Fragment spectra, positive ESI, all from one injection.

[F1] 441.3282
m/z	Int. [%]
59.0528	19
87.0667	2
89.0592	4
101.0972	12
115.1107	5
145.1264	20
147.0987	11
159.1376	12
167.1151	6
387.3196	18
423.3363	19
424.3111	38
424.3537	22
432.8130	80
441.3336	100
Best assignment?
Small ions: 101.0972 C6H13O+, 89.0592 C4H9O2+. No formula scored well. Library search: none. Elutes at 51 s.

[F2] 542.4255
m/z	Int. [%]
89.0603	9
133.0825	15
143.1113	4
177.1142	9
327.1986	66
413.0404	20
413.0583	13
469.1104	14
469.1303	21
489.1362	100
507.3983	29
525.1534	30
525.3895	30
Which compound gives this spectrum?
Ion formula probably C27H60NO9+. The call may need more than this one scan. Elutes at 51 s.

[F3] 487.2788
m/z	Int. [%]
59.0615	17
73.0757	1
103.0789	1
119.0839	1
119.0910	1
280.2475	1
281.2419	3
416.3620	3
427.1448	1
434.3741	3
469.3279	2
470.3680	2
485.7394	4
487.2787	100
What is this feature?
Small ions: 73.0757 C3H9N2+, 59.0615 C2H7N2+. No formula scored well. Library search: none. Elutes at 54 s.

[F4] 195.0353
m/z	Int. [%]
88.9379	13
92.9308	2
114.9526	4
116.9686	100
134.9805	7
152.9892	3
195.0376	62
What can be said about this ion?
Likely inorganic or metal-containing ion. Confidence 0.80. Elutes at 56 s.

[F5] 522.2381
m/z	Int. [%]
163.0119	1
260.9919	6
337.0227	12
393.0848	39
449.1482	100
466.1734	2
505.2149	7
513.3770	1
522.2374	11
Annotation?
Tentative formulas, best first: C23H40NO10S+, score 0.12. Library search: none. Elutes at 56 s.

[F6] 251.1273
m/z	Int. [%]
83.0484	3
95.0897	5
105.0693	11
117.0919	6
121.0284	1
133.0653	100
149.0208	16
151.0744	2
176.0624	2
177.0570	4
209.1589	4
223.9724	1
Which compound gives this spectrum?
C14H19O4+; most likely C14H18O4 as [M+H]+. No structure assigned. Class: Benzene and substituted derivatives. Confidence 0.80. Elutes at 58 s.
Assigned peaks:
105.0693 = C8H9+
117.0919 = C6H13O2+
133.0653 = C9H9O+

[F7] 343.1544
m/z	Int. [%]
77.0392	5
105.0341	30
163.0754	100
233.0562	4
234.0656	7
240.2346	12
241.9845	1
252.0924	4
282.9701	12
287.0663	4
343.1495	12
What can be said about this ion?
[M+H]+ of C20H22O5; best candidate, uncertain: Di(propylene glycol) dibenzoate, CC(COCC(C)OC(=O)c1ccccc1)OC(=O)c1ccccc1. Confidence 0.67. Elutes at 58 s.
Ranked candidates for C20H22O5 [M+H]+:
0.67 Di(propylene glycol) dibenzoate, CC(COCC(C)OC(=O)c1ccccc1)OC(=O)c1ccccc1
0.09 2-(2-benzoyloxypropoxy)propyl benzoate, CC(COC(=O)c1ccccc1)OCC(C)OC(=O)c1ccccc1
0.08 3-(3-benzoyloxypropoxy)propyl benzoate, O=C(OCCCOCCCOC(=O)c1ccccc1)c1ccccc1
0.08 2-(1-benzoyloxypropan-2-yloxy)propyl benzoate, CC(COC(=O)c1ccccc1)OC(C)COC(=O)c1ccccc1
0.08 other
Assigned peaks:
77.0392 = C6H5+
105.0341 = C7H5O+
163.0754 = C10H11O2+

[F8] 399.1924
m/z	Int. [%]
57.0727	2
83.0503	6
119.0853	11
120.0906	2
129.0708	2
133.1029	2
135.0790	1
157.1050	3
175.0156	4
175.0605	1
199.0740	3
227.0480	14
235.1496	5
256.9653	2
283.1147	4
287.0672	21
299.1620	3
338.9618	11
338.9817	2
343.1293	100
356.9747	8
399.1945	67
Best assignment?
Neutral losses: C4H8 to 343.1293. Small ions: 83.0503 C5H7O+. No formula scored well. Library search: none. Elutes at 59 s.

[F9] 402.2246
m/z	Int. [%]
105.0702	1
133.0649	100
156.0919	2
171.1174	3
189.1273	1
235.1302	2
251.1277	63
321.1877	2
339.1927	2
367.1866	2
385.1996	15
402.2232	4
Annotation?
Ion formula probably C23H32NO5+. Confidence 0.67. Elutes at 59 s.
Assigned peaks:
133.0649 = C9H9O+
251.1277 = C14H19O4+
385.1996 = C23H29O5+ (NH3 lost)
402.2232 = C23H32NO5+ precursor

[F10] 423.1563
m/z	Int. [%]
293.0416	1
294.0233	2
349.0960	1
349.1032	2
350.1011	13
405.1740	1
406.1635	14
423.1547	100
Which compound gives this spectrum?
Ion formula probably C23H28KO5+. This ion alone may not settle the call. Elutes at 59 s.

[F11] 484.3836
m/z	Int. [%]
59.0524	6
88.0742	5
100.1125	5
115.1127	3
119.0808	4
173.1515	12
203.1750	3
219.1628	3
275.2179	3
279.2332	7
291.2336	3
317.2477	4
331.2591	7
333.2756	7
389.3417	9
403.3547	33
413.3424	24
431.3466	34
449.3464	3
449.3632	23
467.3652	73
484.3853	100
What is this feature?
Small ions: 119.0808 C4H11N2O2+, 100.1125 C6H14N+. No formula scored well. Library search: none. Elutes at 59 s.

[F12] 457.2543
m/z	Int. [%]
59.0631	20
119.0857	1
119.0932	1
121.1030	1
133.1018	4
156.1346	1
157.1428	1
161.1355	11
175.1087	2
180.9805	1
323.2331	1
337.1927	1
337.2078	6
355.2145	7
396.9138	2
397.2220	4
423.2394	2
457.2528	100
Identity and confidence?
Small ions: 133.1018 C10H13+, 119.0857 C9H11+. No formula scored well. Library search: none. Elutes at 61 s.

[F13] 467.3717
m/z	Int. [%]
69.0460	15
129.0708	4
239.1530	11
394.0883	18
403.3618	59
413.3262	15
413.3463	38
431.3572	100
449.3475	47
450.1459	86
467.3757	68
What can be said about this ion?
Ion formula probably C28H51O5+. This scan alone may not settle the call. Elutes at 61 s.

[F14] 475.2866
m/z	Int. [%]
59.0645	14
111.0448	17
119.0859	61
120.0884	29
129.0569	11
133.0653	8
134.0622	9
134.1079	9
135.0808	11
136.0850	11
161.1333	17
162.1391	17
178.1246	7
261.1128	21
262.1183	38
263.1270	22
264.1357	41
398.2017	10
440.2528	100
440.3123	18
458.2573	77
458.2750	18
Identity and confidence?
Neutral losses: H2O + NH3 to 440.2528. Small ions: 161.1333 C12H17+, 119.0859 C9H11+. No formula scored well. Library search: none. Elutes at 62 s.

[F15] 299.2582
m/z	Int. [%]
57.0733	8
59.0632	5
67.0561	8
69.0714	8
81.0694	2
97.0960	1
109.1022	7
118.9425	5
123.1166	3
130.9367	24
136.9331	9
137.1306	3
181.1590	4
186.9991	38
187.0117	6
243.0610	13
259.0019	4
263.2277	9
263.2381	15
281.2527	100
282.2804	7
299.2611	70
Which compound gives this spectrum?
Composition C18H35O3+; not identified further. This scan alone may not settle the call. Some main peaks are unassigned, so the spectrum may be mixed. Elutes at 63 s.

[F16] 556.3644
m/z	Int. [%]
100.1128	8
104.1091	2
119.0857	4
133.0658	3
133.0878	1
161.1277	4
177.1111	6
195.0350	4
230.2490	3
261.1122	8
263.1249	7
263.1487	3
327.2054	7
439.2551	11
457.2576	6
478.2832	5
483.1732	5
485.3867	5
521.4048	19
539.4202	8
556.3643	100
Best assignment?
Small ions: 119.0857 C9H11+, 100.1128 C6H14N+. No formula scored well. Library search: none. Elutes at 65 s.

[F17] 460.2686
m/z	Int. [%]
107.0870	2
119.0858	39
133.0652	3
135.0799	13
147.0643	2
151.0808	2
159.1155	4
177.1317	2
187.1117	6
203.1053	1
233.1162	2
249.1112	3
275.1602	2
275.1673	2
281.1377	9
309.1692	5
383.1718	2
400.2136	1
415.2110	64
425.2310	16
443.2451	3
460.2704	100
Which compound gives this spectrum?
C26H38NO6+; most likely C26H34O6 as [M+NH4]+. No structure assigned. Confidence 0.81. Elutes at 67 s.
Assigned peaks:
119.0858 = C9H11+
133.0652 = C9H9O+
135.0799 = C9H11O+
187.1117 = C13H15O+
249.1112 = C14H17O4+
281.1377 = C15H21O5+
309.1692 = C17H25O5+
415.2110 = C24H31O6+ (C2H7N lost)
425.2310 = C26H33O5+ (H2O + NH3 lost)
443.2451 = C26H35O6+ (NH3 lost)
460.2704 = C26H38NO6+ precursor

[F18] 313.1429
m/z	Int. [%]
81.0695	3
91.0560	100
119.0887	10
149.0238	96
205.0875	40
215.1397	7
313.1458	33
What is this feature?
Tentatively Benzyl butyl phthalate, CCCCOC(=O)c1ccccc1C(=O)OCc1ccccc1 or a related isomer (C19H20O4, [M+H]+). Confidence 0.51. Elutes at 69 s.
Ranked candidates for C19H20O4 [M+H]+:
0.51 Benzyl butyl phthalate, CCCCOC(=O)c1ccccc1C(=O)OCc1ccccc1
0.49 other
Assigned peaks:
149.0238 = C8H5O3+
205.0875 = C12H13O3+
313.1458 = C19H21O4+ precursor

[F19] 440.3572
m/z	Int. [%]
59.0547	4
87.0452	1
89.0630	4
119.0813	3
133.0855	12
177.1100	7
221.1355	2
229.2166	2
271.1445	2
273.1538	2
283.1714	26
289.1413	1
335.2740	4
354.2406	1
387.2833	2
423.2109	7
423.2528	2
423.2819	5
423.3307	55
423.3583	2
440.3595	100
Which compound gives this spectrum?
C22H50NO7+; most likely C22H46O7 as [M+NH4]+. No structure assigned. Class: Organooxygen compounds. This scan alone may not settle the call. Confidence 0.86. Elutes at 69 s.
Ranked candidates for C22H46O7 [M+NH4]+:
0.39 CCCCCCCCCCOCCOCCOCCOCCOCCOCCO
0.04 CC(C)CCCCCCCOCCOCCOCCOCCOCCOCCO
0.03 CCC(C)CCCCCCOCCOCCOCCOCCOCCOCCO (in silico)
0.54 other
Assigned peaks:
133.0855 = C6H13O3+
423.3307 = C22H47O7+ (NH3 lost)
440.3595 = C22H50NO7+ precursor

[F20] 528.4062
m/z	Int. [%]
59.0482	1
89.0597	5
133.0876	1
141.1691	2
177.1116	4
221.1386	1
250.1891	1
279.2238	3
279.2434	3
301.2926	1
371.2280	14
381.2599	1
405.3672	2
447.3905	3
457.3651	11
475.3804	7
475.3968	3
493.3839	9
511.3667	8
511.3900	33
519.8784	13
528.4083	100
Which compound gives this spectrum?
Ion formula probably C26H58NO9+. This scan alone may not settle the call. Elutes at 69 s.

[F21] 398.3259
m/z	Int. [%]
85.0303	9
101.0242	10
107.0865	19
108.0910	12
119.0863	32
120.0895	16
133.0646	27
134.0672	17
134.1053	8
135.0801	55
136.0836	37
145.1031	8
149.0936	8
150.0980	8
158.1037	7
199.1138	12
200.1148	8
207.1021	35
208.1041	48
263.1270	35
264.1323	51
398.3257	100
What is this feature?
Ion formula probably C23H44NO4+. Elutes at 71 s.

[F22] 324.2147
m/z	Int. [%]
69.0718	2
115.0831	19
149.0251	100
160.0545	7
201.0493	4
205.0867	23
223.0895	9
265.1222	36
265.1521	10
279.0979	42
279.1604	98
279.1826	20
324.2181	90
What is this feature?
Composition C18H30NO4+; not identified further. Elutes at 74 s.

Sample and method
Sample origin: Homo sapiens
Study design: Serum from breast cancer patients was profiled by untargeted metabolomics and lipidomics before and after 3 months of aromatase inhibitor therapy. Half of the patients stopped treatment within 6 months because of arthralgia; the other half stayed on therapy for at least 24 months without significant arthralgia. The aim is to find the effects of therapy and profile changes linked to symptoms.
Treatment: aromatase inhibitor therapy
Material: serum
Clinical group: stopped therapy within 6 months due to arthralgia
Method: positive mode
Time: 3 months
Project: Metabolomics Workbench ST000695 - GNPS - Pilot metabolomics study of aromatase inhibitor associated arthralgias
Keywords: Metabolomics Workbench, ST000695, MS analysis
Accession: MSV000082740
